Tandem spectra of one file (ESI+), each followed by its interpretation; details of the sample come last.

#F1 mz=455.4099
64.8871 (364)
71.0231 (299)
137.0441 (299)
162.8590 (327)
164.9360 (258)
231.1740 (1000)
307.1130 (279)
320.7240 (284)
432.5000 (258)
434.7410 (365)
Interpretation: Ion formula probably C28H55O4+. Some main peaks are unassigned, so the spectrum may be mixed. Eluted at 0.2 min.

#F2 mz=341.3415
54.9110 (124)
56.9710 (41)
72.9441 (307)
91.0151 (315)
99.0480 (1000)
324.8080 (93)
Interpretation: Ion formula probably C22H45O2+. Some main peaks are unassigned, so the spectrum may be mixed. Eluted at 0.2 min.

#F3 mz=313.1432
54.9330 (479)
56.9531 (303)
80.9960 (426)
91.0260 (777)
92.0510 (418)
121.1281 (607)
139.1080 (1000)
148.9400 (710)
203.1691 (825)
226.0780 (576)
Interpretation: Ion formula probably C19H21O4+. A better scan would help confirm this. Some main peaks are unassigned, so the spectrum may be mixed. Eluted at 0.1 min.

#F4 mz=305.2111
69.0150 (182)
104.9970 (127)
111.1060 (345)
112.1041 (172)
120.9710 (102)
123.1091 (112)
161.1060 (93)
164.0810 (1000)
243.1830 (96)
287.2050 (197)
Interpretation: Ion formula probably C19H29O3+. Some main peaks are unassigned, so the spectrum may be mixed. Eluted at 0.2 min.

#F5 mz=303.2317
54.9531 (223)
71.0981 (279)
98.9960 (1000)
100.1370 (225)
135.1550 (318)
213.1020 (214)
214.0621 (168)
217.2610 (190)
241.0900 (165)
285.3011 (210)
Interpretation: Ion formula probably C20H31O2+. Some main peaks are unassigned, so the spectrum may be mixed. Eluted at 0.1 min.

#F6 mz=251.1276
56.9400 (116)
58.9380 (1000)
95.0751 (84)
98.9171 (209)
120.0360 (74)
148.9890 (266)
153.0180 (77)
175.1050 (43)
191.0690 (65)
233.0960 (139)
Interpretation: The ion is C14H19O4+. A better scan would help confirm this. Some main peaks are unassigned, so the spectrum may be mixed. Eluted at 0.1 min.

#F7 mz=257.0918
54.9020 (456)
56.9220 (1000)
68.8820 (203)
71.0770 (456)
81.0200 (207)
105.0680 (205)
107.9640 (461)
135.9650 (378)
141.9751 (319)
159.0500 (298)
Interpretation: Formula: undetermined. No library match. Eluted at 0.1 min.

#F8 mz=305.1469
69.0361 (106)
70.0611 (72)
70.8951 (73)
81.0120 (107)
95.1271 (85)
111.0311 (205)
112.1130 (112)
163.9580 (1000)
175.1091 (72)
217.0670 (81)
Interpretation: Ion formula probably C14H22N2NaO4+. This ion alone may not settle the call. Some main peaks are unassigned, so the spectrum may be mixed. Eluted at 0.1 min.

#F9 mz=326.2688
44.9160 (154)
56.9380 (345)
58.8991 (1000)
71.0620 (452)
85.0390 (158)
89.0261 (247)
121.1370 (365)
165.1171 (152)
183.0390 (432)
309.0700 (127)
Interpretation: Ion formula probably C19H36NO3+. Some main peaks are unassigned, so the spectrum may be mixed. Eluted at 0.1 min.

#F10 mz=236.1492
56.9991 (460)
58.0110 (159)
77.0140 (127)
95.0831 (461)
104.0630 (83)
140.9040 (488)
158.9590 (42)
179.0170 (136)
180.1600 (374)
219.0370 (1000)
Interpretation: Ion formula probably C10H22NO5+. This ion alone may not settle the call. Some main peaks are unassigned, so the spectrum may be mixed. Eluted at 0.2 min.

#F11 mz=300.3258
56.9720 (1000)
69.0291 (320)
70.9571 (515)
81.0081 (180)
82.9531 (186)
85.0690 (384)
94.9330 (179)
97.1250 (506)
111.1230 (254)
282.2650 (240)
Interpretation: Ion formula probably C19H42NO+. A better scan would help confirm this. Some main peaks are unassigned, so the spectrum may be mixed. Eluted at 0.1 min.

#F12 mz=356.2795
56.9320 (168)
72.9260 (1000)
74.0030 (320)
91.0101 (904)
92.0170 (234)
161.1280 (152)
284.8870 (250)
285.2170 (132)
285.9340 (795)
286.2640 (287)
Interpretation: Ion formula probably C20H38NO4+. Some main peaks are unassigned, so the spectrum may be mixed. Eluted at 0.2 min.

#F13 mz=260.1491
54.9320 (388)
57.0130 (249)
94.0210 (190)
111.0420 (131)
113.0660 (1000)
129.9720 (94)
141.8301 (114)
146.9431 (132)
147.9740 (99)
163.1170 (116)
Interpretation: The ion is C12H22NO5+. A better scan would help confirm this. Some main peaks are unassigned, so the spectrum may be mixed. Eluted at 0.1 min.

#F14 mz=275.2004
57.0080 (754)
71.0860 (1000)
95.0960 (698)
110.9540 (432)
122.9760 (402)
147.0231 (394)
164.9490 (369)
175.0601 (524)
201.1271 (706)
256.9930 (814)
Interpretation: Ion formula probably C18H27O2+. Some main peaks are unassigned, so the spectrum may be mixed. Eluted at 0.2 min.

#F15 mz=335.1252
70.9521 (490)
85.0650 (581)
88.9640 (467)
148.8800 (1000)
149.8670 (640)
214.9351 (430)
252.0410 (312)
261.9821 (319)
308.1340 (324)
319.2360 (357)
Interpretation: Ion formula probably C19H20NaO4+. This ion alone may not settle the call. Some main peaks are unassigned, so the spectrum may be mixed. Eluted at 0.1 min.

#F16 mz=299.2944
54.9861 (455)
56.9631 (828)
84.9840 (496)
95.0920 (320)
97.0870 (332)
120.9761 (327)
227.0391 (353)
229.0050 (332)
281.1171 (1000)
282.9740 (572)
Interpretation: Ion formula probably C19H39O2+. Eluted at 0.2 min.

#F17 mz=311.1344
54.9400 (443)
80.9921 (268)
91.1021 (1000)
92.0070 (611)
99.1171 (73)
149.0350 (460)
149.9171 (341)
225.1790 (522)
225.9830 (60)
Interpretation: Likely siloxane background ion. A better scan would help confirm this. Estimated probability 0.93. Eluted at 0.2 min.

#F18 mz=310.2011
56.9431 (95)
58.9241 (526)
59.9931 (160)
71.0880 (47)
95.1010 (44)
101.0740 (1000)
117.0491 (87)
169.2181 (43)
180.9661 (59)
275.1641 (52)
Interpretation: Ion formula probably C17H28NO4+. Some main peaks are unassigned, so the spectrum may be mixed. Eluted at 0.1 min.

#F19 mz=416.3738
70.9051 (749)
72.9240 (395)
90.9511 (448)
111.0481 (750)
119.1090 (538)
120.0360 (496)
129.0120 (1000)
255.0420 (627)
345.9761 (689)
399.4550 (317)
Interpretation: Ion formula probably C24H50NO4+. Some main peaks are unassigned, so the spectrum may be mixed. Eluted at 0.2 min.

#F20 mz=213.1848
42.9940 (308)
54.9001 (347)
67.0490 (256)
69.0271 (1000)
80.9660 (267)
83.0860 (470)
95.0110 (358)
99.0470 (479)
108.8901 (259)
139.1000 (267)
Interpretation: Ion formula probably C13H25O2+. Some main peaks are unassigned, so the spectrum may be mixed. Eluted at 0.1 min.

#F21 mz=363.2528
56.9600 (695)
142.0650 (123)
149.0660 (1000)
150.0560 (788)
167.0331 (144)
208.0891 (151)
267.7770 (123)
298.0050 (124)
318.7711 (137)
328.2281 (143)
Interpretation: Ion formula probably C22H35O4+. Some main peaks are unassigned, so the spectrum may be mixed. Eluted at 0.1 min.

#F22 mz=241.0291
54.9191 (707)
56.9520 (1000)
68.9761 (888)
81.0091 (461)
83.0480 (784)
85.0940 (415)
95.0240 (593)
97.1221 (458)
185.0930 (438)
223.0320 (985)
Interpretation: Formula: undetermined. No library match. Eluted at 0.1 min.

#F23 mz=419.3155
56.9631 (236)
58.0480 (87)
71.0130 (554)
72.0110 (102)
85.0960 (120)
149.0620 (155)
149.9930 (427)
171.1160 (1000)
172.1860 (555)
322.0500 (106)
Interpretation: Ion formula probably C26H43O4+. Some main peaks are unassigned, so the spectrum may be mixed. Eluted at 0.1 min.

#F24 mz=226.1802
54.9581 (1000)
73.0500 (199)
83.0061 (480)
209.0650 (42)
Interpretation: Ion formula probably C13H24NO2+. Some main peaks are unassigned, so the spectrum may be mixed. Eluted at 0.2 min.

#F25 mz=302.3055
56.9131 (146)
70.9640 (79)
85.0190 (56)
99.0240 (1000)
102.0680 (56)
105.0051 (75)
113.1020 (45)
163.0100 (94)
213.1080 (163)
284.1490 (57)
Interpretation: Ion formula probably C18H40NO2+. Eluted at 0.1 min.

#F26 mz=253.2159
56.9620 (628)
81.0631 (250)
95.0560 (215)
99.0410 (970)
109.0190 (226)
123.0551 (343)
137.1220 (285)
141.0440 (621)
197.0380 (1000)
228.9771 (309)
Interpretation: Formula: undetermined. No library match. Eluted at 0.1 min.

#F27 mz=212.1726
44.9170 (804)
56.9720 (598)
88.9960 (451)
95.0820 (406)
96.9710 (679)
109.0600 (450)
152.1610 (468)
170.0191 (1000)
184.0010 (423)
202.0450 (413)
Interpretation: Formula: undetermined. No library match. Eluted at 0.2 min.

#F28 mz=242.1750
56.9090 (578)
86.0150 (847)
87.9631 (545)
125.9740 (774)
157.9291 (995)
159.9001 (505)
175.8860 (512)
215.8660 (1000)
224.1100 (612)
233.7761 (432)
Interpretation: Ion formula probably C13H24NO3+. Some main peaks are unassigned, so the spectrum may be mixed. Eluted at 0.2 min.

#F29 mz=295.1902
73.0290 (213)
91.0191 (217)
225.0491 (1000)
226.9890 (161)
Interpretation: Likely siloxane background ion. A better scan would help confirm this. Estimated probability 0.93. Eluted at 0.1 min.

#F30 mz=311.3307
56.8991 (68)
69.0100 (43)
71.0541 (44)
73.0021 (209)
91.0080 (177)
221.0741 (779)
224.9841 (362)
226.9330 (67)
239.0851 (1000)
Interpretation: Likely siloxane background ion. A better scan would help confirm this. Estimated probability 0.93. Eluted at 0.1 min.

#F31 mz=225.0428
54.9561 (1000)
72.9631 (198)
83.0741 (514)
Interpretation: Likely inorganic or metal-containing ion. Estimated probability 0.80. Eluted at 0.1 min.

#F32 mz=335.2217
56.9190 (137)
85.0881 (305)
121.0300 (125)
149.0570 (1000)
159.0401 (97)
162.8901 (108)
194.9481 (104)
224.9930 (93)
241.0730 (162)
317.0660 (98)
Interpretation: Ion formula probably C20H31O4+. Eluted at 0.1 min.

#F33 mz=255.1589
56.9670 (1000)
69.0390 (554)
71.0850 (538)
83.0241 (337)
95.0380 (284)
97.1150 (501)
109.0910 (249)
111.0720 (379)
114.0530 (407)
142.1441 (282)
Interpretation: Formula: undetermined. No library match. Eluted at 0.1 min.

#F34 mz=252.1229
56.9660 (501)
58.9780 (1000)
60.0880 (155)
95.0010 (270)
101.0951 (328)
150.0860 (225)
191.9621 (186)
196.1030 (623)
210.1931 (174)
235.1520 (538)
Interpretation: Ion formula probably C13H18NO4+. Eluted at 0.2 min.

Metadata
Organism: Homo sapiens
MS platform: Orbitrap Eclipse
Study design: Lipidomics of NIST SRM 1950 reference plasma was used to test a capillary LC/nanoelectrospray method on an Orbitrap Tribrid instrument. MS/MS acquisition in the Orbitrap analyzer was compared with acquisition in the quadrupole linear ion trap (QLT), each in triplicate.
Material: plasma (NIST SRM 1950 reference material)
Method: MS/MS in quadrupole linear ion trap
Title: Maximizing MS/MS Acquisition for Lipidomics Using Capillary Separation and Orbitrap Tribrid Mass Spectrometer
Tags: lipidomics, nanoLC, tribrid instrument
